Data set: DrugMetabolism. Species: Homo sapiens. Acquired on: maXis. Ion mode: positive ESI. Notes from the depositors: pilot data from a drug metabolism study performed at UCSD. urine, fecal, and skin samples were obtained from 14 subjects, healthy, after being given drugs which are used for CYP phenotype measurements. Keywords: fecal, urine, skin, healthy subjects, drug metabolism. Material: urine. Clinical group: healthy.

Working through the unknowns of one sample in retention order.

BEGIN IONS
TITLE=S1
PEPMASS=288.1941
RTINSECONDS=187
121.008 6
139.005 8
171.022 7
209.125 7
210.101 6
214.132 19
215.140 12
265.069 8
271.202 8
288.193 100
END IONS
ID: Ion formula probably C18H26NO2+. This scan alone may not settle the call.

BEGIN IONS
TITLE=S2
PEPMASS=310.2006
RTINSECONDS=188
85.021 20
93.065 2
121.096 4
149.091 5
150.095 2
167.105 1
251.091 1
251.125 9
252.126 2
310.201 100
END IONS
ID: Ion formula C17H28NO4+; adduct and structure open.

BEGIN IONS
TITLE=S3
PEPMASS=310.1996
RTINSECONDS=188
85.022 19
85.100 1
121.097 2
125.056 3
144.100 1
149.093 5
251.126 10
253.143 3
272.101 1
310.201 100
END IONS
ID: Ion formula C17H28NO4+; adduct and structure open.

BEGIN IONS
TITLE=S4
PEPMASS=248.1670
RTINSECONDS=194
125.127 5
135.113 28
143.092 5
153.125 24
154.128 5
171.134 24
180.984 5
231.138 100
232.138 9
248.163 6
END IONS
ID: Ion formula probably C12H26NO2S+. This ion alone may not settle the call.
Peak formulas, by exact mass: 231.138 = C12H23O2S+ loss of NH3

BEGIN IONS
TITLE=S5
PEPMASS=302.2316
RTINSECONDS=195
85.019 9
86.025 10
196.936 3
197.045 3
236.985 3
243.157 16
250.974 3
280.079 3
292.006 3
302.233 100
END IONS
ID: Ion formula C16H32NO4+; adduct and structure open. This scan alone may not settle the call.

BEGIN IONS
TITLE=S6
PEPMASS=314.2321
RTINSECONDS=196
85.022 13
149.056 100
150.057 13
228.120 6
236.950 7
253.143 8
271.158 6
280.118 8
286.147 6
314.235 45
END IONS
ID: Ion formula C17H32NO4+; adduct and structure open. This scan alone may not settle the call. Some main peaks are unassigned, so the spectrum may be mixed.

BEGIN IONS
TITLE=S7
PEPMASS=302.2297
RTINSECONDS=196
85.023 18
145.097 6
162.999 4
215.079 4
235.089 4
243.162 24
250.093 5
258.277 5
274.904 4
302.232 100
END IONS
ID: Ion formula C16H32NO4+; adduct and structure open. This scan alone may not settle the call.

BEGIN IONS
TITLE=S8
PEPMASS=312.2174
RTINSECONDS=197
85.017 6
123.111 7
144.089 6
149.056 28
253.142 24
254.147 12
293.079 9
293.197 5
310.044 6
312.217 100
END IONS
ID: Ion formula probably C17H30NO4+. This scan alone may not settle the call.
